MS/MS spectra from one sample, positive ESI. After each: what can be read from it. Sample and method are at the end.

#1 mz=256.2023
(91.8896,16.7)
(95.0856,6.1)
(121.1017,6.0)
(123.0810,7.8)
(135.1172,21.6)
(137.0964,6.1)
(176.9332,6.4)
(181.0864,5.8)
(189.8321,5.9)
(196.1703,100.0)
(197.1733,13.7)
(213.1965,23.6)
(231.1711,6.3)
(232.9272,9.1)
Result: Mass differences fit HNCO to 213.1965. Fragments with one fitting formula: 137.0964 C9H13O+, 135.1172 C10H15+, 123.0810 C8H11O+, 121.1017 C9H13+, 95.0856 C7H11+. Tentative formulas, best first: C13H26N3O2+, score 0.37. Observed at 180 s.

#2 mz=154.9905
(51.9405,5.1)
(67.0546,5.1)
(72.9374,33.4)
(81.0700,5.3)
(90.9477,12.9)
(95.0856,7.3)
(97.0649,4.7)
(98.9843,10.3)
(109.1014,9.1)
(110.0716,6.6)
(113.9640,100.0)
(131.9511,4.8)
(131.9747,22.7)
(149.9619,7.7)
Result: Likely inorganic or metal-containing ion. Confidence 0.80. Observed at 182 s.

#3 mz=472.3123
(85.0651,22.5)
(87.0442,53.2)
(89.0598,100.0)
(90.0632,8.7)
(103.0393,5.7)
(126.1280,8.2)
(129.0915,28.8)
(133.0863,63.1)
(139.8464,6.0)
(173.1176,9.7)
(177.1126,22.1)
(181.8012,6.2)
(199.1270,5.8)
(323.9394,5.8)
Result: Tentatively C=CCOCCOCCOCCOCCOCCOCCOCCOCCOCCO (C21H42O10, [M+NH4]+). Confidence 0.60. Observed at 184 s.
Assigned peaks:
m/z 177.1126 C8H17O4+
m/z 173.1176 C9H17O3+
m/z 133.0863 C6H13O3+
m/z 129.0915 C7H13O2+
m/z 103.0393 C4H7O3+
m/z 89.0598 C4H9O2+
m/z 87.0442 C4H7O2+
m/z 85.0651 C5H9O+
Ranked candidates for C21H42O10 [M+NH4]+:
C=CCOCCOCCOCCOCCOCCOCCOCCOCCOCCO: 0.60
none of these: 0.40

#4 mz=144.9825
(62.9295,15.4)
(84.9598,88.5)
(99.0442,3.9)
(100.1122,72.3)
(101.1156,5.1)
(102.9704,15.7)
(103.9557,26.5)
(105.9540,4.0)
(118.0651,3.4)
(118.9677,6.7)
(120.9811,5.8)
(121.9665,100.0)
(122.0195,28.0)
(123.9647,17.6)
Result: Likely inorganic or metal-containing ion. Confidence 0.80. Observed at 185 s.

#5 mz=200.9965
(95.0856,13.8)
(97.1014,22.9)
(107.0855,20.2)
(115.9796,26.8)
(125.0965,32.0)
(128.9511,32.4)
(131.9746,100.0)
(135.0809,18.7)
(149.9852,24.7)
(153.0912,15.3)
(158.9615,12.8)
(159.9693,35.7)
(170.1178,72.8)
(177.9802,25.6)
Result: Likely inorganic or metal-containing ion. A better scan would help confirm this. Confidence 0.78. Observed at 186 s.

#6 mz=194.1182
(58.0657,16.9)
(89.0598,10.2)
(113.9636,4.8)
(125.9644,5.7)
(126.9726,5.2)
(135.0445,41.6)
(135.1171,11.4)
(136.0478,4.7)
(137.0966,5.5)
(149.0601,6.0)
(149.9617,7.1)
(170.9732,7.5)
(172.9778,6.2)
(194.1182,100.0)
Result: Best ion formula, uncertain: C11H16NO2+. Confidence 0.66. Observed at 187 s.
Assigned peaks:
m/z 194.1182 C11H16NO2+ (precursor)
m/z 149.0601 C9H9O2+ (C2H7N lost)
m/z 137.0966 C9H13O+ (C2H3NO lost)
m/z 135.1171 C10H15+ (CHNO2 lost)
m/z 135.0445 C8H7O2+ (C3H9N lost)
m/z 58.0657 C3H8N+
Ranked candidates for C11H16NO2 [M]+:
(3-carboxyphenyl)methyl-trimethylazanium, C[N+](C)(C)Cc1cccc(C(=O)O)c1: 0.47
(4-carboxyphenyl)methyl-trimethylazanium, C[N+](C)(C)Cc1ccc(C(=O)O)cc1: 0.05
none of these: 0.48

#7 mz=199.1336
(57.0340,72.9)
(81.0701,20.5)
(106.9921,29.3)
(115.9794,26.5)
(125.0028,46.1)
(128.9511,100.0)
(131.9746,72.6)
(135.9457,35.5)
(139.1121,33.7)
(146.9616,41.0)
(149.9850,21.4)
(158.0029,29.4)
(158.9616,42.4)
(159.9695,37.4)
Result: Likely formula C11H18O3 ([M+H]+, ion C11H19O3+). Some main peaks are unassigned, so the spectrum may be mixed. Observed at 189 s.

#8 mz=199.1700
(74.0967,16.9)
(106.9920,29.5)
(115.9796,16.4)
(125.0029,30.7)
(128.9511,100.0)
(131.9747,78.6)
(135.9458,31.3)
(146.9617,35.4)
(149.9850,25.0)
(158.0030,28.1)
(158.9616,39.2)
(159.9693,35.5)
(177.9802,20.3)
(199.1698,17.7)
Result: Likely formula C12H22O2 ([M+H]+, ion C12H23O2+). Some main peaks are unassigned, so the spectrum may be mixed. Observed at 192 s.
